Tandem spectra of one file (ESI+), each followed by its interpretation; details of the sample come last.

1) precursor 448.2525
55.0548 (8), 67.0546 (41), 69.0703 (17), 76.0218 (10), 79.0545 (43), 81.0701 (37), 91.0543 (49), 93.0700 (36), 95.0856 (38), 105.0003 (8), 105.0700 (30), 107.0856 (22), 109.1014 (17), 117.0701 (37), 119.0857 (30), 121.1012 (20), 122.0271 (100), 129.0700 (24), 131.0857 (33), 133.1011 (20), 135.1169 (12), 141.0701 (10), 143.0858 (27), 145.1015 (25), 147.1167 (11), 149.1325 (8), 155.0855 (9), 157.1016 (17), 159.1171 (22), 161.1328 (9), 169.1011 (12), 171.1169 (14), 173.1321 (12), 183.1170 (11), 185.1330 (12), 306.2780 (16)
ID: Tentative composition C25H38NO4S+. Eluted at 4.9 min.
Assigned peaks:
55.0548 C4H7+
67.0546 C5H7+
69.0703 C5H9+
76.0218 C2H6NS+
79.0545 C6H7+
81.0701 C6H9+
91.0543 C7H7+
93.0700 C7H9+
95.0856 C7H11+
105.0003 C3H5O2S+
105.0700 C8H9+
107.0856 C8H11+
109.1014 C8H13+
117.0701 C9H9+
119.0857 C9H11+
121.1012 C9H13+
122.0271 C3H8NO2S+
129.0700 C10H9+
131.0857 C10H11+
133.1011 C10H13+
135.1169 C10H15+
141.0701 C11H9+
143.0858 C11H11+
145.1015 C11H13+
147.1167 C11H15+
149.1325 C11H17+
155.0855 C12H11+
157.1016 C12H13+
159.1171 C12H15+
161.1328 C12H17+
169.1011 C13H13+
171.1169 C13H15+
173.1321 C13H17+
183.1170 C14H15+
185.1330 C14H17+

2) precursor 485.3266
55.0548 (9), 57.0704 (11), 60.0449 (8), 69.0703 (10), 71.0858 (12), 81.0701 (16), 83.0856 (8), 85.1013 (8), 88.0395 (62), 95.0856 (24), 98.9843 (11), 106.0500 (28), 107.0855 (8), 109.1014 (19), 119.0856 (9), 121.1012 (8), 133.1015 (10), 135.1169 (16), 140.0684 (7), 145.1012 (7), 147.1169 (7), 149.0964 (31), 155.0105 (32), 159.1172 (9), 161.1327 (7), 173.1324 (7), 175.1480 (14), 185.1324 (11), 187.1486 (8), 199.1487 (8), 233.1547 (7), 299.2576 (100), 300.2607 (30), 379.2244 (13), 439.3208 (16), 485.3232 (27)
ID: Ion formula C30H45O5+; adduct and structure open. This scan alone may not settle the call. Eluted at 4.9 min.
Assigned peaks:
55.0548 C4H7+
57.0704 C4H9+
69.0703 C5H9+
71.0858 C5H11+
81.0701 C6H9+
83.0856 C6H11+
85.1013 C6H13+
95.0856 C7H11+
107.0855 C8H11+
109.1014 C8H13+
119.0856 C9H11+
121.1012 C9H13+
133.1015 C10H13+
135.1169 C10H15+
145.1012 C11H13+
147.1169 C11H15+
149.0964 C10H13O+
159.1172 C12H15+
161.1327 C12H17+
173.1324 C13H17+
175.1480 C13H19+
185.1324 C14H17+
187.1486 C14H19+
199.1487 C15H19+
233.1547 C15H21O2+
299.2576 C18H35O3+
439.3208 C29H43O3+
485.3232 C30H45O5+ precursor

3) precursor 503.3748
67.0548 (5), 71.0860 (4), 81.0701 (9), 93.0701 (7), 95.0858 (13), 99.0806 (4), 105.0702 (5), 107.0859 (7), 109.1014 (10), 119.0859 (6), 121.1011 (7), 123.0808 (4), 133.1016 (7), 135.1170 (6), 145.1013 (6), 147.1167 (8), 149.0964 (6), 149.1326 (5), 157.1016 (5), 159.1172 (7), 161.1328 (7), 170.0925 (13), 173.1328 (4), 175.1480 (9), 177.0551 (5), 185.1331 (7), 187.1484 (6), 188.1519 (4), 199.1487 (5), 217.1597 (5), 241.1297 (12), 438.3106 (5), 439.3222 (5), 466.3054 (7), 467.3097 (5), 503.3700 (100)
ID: Fragments with one fitting formula: 173.1328 C13H17+, 161.1328 C12H17+, 159.1172 C12H15+, 157.1016 C12H13+, 149.1326 C11H17+, 149.0964 C10H13O+, 147.1167 C11H15+, 145.1013 C11H13+, 135.1170 C10H15+, 133.1016 C10H13+, 123.0808 C8H11O+, 121.1011 C9H13+, 119.0859 C9H11+, 109.1014 C8H13+, 107.0859 C8H11+, 105.0702 C8H9+, 99.0806 C6H11O+, 95.0858 C7H11+, 93.0701 C7H9+, 81.0701 C6H9+, 71.0860 C5H11+, 67.0548 C5H7+. No confident formula. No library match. Eluted at 4.9 min.

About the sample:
Sample origin: Mus musculus
Acquired on: Q Exactive
Run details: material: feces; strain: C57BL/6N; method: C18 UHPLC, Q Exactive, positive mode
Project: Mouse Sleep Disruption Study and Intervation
Tags: Sleep Disruption
